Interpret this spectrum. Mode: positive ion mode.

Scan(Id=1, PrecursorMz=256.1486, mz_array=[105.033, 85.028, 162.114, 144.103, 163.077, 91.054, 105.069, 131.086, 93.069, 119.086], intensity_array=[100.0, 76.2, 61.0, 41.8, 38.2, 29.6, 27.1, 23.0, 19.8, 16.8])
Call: Candidate ion formulas, none certain: C12H22N3OS+ 0.33. Elutes at 4.4 min.

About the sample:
Organism or sample type: Homo sapiens
Acquired on: maXis
Preparation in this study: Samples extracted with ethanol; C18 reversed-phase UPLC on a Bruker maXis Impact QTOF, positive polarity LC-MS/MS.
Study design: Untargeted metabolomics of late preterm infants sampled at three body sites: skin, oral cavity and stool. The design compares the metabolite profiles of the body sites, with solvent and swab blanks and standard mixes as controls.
Sample metadata: clinical group: healthy late preterm infant; material: feces; method: C18 RP-UPLC maXis Impact positive mode
Repository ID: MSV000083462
